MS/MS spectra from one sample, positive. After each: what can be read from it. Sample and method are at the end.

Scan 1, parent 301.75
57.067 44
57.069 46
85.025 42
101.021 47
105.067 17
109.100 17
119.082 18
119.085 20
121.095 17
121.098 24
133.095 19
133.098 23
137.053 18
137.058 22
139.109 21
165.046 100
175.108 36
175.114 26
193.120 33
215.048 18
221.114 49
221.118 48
Low-mass fragments fit 57.069 C4H9+. It comes off at 743 s.

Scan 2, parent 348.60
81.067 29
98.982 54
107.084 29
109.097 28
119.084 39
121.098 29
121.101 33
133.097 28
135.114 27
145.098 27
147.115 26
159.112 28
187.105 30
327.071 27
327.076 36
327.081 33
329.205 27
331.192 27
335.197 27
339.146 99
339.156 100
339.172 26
Low-mass fragments fit 145.098 C6H13N2O2+, 133.097 C5H13N2O2+, 121.098 C4H13N2O2+. It comes off at 743 s.

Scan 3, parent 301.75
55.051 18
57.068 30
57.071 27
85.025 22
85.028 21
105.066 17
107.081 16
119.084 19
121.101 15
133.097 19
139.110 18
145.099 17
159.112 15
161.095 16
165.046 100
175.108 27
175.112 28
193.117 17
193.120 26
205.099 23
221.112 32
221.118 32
Not annotated. It comes off at 742 s.

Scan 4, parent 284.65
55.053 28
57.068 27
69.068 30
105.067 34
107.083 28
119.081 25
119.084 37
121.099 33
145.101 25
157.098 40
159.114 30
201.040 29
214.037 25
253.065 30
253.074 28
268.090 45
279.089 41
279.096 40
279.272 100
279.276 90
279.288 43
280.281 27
No annotation. It comes off at 744 s.

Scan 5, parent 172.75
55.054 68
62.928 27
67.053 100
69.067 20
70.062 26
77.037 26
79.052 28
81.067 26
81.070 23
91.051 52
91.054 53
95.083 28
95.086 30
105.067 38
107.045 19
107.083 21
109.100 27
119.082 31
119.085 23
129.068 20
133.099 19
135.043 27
Unassigned. It comes off at 744 s.

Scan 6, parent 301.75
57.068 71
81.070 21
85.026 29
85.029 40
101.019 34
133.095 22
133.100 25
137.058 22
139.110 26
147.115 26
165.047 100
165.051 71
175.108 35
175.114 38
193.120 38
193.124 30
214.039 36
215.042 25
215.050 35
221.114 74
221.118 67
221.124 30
Low-mass fragments fit 85.029 C4H5O2+, 81.070 C6H9+. It comes off at 744 s.

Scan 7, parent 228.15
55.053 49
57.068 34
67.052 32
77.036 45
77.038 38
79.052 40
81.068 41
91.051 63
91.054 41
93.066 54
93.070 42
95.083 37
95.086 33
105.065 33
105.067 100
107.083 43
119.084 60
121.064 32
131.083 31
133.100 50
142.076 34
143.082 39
Low-mass fragments fit 95.086 C7H11+, 91.054 C7H7+, 77.038 C6H5+. Commonly read as 91.054 (benzyl or tropylium), though other structures fit. It comes off at 742 s.

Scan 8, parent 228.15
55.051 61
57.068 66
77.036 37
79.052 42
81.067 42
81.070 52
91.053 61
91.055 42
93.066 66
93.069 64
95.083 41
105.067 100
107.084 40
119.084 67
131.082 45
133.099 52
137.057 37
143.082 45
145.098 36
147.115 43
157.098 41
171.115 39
Low-mass fragments fit 81.070 C6H9+. It comes off at 744 s.

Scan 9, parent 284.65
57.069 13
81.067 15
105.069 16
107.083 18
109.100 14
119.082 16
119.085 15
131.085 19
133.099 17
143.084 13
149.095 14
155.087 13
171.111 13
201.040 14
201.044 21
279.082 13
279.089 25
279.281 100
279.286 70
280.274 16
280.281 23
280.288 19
Low-mass fragments fit 57.069 C4H9+. It comes off at 741 s.

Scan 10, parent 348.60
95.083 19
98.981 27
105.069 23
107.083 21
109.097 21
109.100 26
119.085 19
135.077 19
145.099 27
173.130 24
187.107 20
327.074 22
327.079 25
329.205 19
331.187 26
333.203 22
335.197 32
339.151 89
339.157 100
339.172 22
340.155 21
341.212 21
Low-mass fragments fit 119.085 C9H11+. It comes off at 744 s.

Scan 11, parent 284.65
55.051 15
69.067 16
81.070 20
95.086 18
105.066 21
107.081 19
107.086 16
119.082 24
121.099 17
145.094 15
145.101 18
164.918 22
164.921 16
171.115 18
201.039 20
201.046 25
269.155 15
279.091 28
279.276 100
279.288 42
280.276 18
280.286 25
Low-mass fragments fit 81.070 C6H9+. It comes off at 742 s.

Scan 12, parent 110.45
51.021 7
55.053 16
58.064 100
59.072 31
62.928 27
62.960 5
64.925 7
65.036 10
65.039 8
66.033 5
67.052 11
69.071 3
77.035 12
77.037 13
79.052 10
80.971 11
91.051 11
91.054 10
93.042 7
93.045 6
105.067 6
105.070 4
No annotation. It comes off at 745 s.

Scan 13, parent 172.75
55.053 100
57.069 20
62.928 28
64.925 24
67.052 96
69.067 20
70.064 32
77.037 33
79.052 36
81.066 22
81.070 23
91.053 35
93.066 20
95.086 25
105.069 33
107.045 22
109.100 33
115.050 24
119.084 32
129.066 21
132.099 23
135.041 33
No annotation. It comes off at 742 s.

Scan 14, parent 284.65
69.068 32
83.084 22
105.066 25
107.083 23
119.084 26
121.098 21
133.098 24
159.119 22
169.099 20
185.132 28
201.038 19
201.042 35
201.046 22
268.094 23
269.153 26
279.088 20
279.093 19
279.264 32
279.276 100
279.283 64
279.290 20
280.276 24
No confident match or formula. It comes off at 743 s.

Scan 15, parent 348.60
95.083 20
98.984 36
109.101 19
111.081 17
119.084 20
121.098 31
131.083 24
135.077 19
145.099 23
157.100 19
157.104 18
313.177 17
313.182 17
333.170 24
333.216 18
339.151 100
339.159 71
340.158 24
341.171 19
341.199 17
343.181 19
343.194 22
Low-mass fragments fit 121.098 C4H13N2O2+, 111.081 C7H11O+, 109.101 C8H13+. It comes off at 743 s.

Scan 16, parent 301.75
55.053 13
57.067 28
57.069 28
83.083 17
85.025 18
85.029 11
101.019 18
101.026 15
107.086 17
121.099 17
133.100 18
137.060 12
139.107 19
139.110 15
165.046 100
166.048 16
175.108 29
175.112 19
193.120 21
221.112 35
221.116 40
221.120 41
Low-mass fragments fit 85.029 C4H5O2+, 57.069 C4H9+. It comes off at 743 s.

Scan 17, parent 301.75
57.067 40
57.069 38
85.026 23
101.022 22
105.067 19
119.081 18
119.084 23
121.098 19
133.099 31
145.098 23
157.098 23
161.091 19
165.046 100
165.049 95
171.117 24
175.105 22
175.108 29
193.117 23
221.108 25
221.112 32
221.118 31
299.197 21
Low-mass fragments fit 57.069 C4H9+. It comes off at 741 s.

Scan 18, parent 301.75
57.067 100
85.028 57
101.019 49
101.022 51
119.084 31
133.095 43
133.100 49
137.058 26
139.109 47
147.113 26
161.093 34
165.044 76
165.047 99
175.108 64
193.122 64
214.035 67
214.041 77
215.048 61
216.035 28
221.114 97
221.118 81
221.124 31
Unknown. It comes off at 745 s.

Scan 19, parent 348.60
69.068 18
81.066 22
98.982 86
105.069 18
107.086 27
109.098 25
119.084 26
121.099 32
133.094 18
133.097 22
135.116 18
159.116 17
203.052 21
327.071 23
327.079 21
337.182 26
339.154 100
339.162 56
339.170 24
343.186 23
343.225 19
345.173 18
Low-mass fragments fit 133.097 C5H13N2O2+, 107.086 C8H11+. It comes off at 745 s.

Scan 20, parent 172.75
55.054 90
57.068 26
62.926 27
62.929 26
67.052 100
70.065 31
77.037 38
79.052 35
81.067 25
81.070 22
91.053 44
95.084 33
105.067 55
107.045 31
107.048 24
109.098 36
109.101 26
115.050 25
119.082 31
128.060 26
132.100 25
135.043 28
Unassigned. It comes off at 744 s.

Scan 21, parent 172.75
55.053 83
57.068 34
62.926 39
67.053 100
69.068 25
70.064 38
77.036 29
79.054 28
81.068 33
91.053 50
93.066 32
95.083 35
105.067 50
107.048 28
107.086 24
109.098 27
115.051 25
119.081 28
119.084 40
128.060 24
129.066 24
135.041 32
No annotation. It comes off at 743 s.

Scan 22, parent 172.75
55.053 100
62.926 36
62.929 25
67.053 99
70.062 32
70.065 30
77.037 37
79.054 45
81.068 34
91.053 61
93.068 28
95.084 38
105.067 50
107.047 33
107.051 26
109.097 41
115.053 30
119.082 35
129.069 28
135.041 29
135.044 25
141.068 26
Not annotated. It comes off at 742 s.

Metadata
Source given for the study: Water
Material: river water passive sampler extract
Method: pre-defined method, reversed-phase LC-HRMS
